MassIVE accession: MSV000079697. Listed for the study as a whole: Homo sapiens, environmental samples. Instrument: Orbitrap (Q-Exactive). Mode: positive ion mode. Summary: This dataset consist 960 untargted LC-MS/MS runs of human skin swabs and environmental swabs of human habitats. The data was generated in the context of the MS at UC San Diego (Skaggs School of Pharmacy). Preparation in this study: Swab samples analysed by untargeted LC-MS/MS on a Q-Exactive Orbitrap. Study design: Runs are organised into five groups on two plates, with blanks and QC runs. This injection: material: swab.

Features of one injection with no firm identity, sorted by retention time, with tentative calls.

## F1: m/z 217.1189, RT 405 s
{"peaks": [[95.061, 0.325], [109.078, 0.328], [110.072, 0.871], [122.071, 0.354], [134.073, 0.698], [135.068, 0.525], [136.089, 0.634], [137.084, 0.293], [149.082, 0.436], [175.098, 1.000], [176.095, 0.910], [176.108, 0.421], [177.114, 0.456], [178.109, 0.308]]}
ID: Low-mass fragments fit 122.071 C6H8N3+, 95.061 C5H7N2+.

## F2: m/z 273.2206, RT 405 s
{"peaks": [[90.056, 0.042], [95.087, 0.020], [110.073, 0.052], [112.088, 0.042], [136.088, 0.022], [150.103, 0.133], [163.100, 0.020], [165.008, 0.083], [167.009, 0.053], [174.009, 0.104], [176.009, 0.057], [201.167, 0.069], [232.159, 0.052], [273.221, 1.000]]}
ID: Ion formula probably C19H29O+. This scan alone may not settle the call.

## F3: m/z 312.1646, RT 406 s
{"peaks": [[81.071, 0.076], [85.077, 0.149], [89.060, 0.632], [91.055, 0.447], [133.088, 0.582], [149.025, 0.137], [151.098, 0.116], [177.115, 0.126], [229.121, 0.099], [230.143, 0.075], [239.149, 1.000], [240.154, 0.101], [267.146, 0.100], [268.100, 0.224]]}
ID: Low-mass fragments fit 91.055 C7H7+, 89.060 C4H9O2+.

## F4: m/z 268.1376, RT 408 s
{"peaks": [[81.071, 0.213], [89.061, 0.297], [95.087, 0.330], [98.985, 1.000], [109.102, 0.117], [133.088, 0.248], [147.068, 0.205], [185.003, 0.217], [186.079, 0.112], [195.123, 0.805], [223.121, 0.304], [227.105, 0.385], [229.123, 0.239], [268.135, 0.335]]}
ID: Ion formula probably C10H22NO7+. The call may need more than this one scan.

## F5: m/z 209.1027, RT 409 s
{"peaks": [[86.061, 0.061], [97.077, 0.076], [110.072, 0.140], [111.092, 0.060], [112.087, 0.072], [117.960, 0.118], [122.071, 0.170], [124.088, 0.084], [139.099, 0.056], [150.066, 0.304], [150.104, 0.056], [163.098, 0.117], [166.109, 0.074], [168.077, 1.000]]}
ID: Ion formula probably C9H13N4O2+. This scan alone may not settle the call.

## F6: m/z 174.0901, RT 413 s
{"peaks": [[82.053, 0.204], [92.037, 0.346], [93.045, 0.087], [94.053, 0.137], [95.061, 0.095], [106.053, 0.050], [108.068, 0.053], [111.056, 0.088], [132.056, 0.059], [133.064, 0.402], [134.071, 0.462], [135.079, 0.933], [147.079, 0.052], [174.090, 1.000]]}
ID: Low-mass fragments fit 134.071 C7H8N3+, 132.056 C7H6N3+.

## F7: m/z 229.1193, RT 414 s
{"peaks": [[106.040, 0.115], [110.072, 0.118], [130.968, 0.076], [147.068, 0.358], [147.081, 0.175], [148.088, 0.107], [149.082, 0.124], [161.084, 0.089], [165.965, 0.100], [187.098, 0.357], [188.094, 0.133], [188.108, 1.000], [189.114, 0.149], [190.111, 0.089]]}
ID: Ion formula probably C11H13N6+. The call may need more than this one scan. Some main peaks are unassigned, so the spectrum may be mixed.

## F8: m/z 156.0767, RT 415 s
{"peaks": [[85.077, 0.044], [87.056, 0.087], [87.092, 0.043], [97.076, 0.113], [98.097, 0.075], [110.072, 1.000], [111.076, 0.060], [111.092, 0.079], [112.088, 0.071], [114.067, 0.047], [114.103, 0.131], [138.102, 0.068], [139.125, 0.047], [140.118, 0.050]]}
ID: Tentatively histidine, NC(Cc1c[nH]cn1)C(=O)O (C6H9N3O2, [M+H]+).
Candidates for C6H9N3O2 [M+H]+, with the chance of each: histidine, NC(Cc1c[nH]cn1)C(=O)O (54%) | none of these (46%)

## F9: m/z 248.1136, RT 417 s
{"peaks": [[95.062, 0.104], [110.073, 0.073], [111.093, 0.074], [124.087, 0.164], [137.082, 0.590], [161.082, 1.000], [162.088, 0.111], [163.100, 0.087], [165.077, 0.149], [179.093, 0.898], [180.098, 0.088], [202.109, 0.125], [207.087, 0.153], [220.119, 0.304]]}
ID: Formula candidates: C11H14N5O2+ (score 0.57, explains 75%). Top candidate: [M+H]+ of C11H13N5O2. Mass differences fit CO to 220.119, CH2O2 to 202.109. Low-mass fragments fit 124.087 C6H10N3+.

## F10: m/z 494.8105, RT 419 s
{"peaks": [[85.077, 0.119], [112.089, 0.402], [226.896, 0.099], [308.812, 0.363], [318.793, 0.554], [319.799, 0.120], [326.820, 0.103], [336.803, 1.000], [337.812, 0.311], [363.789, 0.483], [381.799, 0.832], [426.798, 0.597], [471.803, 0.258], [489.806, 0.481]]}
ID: Reads as inorganic or metal-containing ion.

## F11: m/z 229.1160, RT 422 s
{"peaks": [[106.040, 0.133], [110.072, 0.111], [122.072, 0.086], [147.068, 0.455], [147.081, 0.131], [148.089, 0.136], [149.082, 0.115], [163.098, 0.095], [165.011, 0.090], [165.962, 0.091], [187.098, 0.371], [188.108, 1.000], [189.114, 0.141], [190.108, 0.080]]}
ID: Low-mass fragments fit 163.098 C8H11N4+, 149.082 C7H9N4+, 106.040 C5H4N3+.

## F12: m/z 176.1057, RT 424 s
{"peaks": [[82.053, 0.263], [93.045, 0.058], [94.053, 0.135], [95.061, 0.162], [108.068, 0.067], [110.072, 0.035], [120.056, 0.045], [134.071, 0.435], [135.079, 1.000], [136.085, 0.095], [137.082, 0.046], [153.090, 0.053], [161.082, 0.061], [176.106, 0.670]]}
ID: Low-mass fragments fit 134.071 C7H8N3+.

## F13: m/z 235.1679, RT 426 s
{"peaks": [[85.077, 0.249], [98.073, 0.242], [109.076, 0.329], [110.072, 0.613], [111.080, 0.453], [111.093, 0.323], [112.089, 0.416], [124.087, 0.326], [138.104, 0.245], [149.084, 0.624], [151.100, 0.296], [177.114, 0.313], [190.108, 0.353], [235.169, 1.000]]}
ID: Low-mass fragments fit 124.087 C6H10N3+, 110.072 C5H8N3+.

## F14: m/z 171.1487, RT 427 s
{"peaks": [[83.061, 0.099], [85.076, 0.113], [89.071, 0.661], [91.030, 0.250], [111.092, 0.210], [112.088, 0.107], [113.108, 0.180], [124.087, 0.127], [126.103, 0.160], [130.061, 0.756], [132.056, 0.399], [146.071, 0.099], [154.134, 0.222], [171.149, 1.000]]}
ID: Ion formula probably C9H19N2O+. This scan alone may not settle the call.

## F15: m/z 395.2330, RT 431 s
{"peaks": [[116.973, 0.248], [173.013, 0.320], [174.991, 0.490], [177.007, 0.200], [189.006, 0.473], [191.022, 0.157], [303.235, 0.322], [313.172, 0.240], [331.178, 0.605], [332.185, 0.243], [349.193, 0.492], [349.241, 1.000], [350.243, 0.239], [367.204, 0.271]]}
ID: Mass differences fit C2H6O to 349.193.

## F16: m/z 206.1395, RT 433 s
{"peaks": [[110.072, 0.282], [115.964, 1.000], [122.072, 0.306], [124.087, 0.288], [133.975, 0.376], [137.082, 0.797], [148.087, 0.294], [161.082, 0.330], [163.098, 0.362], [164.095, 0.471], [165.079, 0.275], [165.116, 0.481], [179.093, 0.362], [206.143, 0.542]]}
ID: Mass differences fit C2H7N to 161.082. Low-mass fragments fit 148.087 C8H10N3+, 124.087 C6H10N3+, 122.072 C6H8N3+.

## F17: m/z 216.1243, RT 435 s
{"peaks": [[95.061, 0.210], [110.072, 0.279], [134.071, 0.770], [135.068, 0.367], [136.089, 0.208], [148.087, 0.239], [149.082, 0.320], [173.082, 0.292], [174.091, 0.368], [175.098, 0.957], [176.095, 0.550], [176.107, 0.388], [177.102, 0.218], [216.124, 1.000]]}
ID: The ion is C11H14N5+. This scan alone may not settle the call.

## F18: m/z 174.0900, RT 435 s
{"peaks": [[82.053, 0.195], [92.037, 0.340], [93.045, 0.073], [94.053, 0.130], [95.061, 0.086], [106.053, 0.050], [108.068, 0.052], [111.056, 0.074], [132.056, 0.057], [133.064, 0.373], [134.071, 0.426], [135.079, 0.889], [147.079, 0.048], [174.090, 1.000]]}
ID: Low-mass fragments fit 134.071 C7H8N3+, 132.056 C7H6N3+.

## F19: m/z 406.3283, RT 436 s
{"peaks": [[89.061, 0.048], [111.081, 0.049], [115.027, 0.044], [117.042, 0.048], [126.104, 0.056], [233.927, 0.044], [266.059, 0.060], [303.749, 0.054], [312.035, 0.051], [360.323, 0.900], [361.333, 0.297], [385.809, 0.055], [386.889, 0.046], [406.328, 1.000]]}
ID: Likely formula C23H45NO3 ([M+Na]+, ion C23H45NNaO3+). This scan alone may not settle the call.
Candidates for C23H45NO3 [M+Na]+, with the chance of each: Serinolamide A, CCCCCCCCCCCCCC=CCCC(=O)N(C)C(CO)COC (11%) | 11-(dodecanoylamino)undecanoic acid, CCCCCCCCCCCC(=O)NCCCCCCCCCCC(=O)O (3%) | none of these (86%)

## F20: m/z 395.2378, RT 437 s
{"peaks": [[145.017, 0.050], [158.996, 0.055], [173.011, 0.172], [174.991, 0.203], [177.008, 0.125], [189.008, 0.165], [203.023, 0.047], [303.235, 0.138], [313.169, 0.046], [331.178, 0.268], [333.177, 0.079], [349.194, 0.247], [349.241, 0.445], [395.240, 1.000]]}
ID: Ion formula probably C20H36NaO6+. This scan alone may not settle the call. Some main peaks are unassigned, so the spectrum may be mixed.

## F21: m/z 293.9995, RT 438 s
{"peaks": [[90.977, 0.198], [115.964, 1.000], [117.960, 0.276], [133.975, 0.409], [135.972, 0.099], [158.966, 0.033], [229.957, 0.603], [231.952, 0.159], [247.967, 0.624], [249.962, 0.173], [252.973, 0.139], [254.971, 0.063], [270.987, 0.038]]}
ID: Reads as inorganic or metal-containing ion.

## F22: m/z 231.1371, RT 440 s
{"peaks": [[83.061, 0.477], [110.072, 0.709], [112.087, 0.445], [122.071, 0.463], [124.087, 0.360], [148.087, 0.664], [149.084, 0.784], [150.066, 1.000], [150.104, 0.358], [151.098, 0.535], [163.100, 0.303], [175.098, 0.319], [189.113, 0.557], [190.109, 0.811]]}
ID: Low-mass fragments fit 122.071 C6H8N3+, 112.087 C5H10N3+, 83.061 C4H7N2+.

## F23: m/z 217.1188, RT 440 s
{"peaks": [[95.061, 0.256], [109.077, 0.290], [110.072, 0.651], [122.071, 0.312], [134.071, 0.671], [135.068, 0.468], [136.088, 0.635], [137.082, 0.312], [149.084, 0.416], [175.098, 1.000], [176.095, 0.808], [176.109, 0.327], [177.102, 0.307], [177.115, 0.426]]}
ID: Low-mass fragments fit 134.071 C7H8N3+, 122.071 C6H8N3+, 95.061 C5H7N2+.

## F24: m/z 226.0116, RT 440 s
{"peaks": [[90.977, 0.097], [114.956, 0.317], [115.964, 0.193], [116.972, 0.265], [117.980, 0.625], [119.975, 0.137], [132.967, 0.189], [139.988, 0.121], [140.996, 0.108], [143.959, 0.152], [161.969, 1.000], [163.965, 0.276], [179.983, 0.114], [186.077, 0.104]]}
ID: Reads as inorganic or metal-containing ion.

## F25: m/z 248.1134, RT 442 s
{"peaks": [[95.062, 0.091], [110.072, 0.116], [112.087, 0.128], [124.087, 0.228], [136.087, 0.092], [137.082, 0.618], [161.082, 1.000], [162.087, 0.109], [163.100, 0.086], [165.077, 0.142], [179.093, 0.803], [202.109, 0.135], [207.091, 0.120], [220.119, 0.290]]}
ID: Formula candidates: C11H14N5O2+ (score 0.34, explains 75%). Mass differences fit CO to 220.119, CH2O2 to 202.109. Low-mass fragments fit 136.087 C7H10N3+, 124.087 C6H10N3+, 110.072 C5H8N3+.

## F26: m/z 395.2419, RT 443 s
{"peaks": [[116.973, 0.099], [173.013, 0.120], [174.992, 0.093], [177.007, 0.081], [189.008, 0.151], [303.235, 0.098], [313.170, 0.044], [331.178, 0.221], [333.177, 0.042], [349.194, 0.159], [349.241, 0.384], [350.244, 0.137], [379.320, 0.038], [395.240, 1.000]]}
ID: Ion formula probably C20H36NaO6+. This scan alone may not settle the call.

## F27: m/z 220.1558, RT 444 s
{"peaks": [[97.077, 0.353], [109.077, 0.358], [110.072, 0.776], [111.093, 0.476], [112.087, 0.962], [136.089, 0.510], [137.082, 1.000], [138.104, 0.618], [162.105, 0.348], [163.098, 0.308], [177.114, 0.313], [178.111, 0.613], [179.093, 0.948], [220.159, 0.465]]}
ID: The ion is C11H18N5+. Another ion of the same compound would help confirm this.

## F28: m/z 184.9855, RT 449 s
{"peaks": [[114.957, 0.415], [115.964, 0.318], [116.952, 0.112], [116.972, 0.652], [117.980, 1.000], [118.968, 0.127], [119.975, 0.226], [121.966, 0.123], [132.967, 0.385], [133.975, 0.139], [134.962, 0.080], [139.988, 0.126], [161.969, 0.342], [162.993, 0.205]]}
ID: Reads as inorganic or metal-containing ion.

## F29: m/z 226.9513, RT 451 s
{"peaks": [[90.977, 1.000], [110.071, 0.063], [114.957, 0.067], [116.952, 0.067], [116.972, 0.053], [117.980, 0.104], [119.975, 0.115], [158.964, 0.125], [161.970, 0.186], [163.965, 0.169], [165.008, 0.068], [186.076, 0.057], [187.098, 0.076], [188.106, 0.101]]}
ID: Reads as inorganic or metal-containing ion.
